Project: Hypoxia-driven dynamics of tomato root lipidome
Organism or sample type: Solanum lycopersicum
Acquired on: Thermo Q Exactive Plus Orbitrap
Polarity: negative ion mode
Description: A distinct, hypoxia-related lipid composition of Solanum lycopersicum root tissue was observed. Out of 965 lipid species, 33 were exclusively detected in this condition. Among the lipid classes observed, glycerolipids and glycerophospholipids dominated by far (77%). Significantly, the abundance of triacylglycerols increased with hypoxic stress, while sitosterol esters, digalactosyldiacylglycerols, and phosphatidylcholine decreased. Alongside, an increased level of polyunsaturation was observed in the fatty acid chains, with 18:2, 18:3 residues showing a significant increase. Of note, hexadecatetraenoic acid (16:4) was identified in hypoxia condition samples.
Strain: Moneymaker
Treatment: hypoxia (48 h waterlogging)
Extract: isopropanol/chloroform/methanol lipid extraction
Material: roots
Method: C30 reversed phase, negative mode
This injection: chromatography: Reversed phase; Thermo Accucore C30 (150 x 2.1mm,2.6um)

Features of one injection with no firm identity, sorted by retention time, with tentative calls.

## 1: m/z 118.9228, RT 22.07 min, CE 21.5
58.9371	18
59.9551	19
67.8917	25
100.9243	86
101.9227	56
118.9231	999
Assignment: Reads as inorganic or metal-containing ion. The spectrum may be mixed.

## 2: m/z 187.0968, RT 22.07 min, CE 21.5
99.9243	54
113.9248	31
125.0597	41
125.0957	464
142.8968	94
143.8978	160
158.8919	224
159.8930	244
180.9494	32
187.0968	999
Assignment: Reads as inorganic or metal-containing ion. A better scan would help confirm this.

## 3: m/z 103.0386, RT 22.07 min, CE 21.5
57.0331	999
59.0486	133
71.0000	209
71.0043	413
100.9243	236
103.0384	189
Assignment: Losses from the precursor: CO2 to 59.0486, CH2O2 to 57.0331. Formula: undetermined. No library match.

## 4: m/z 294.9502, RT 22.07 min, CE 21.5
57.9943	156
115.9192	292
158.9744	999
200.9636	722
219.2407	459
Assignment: Reads as inorganic or metal-containing ion.

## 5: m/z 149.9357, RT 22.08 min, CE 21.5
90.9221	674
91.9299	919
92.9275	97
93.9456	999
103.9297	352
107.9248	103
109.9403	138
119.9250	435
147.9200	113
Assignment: Reads as inorganic or metal-containing ion.

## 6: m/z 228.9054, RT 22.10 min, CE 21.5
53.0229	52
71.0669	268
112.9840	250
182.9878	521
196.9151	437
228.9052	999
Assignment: Reads as inorganic or metal-containing ion.

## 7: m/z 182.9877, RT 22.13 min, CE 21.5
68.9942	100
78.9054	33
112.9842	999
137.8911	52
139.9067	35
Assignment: Reads as inorganic or metal-containing ion. A better scan would help confirm this.

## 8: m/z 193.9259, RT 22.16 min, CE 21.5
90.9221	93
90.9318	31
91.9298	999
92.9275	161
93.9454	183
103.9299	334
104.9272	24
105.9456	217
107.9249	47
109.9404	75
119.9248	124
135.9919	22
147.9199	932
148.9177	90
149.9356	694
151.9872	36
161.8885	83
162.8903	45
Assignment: Reads as inorganic or metal-containing ion.

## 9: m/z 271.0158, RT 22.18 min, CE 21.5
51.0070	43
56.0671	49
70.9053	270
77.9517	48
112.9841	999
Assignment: Reads as inorganic or metal-containing ion.

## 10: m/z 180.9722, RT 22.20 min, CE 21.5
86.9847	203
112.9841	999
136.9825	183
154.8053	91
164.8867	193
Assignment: Reads as inorganic or metal-containing ion.

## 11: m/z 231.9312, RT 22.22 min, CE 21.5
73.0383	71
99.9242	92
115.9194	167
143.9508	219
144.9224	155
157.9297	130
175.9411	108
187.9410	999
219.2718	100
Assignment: Reads as inorganic or metal-containing ion.

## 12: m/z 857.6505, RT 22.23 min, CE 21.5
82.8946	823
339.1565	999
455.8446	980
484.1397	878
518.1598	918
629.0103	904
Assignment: Tentative composition C52H89O9-. A better scan would help confirm this. Some main peaks are unassigned, so the spectrum may be mixed.

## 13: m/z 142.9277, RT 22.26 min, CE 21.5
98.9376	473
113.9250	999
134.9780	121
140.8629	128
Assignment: Reads as inorganic or metal-containing ion.

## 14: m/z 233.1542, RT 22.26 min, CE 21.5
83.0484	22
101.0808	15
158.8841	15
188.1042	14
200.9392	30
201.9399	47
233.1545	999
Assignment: Reads as inorganic or metal-containing ion. A better scan would help confirm this.

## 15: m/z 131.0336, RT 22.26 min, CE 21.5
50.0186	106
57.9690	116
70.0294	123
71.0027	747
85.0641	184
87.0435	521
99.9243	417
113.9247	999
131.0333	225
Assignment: Losses from the precursor: CO2 to 87.0435. Formula: undetermined. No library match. The spectrum may be mixed.

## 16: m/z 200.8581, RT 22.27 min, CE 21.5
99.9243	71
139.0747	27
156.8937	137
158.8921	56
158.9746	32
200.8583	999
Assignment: Reads as inorganic or metal-containing ion.
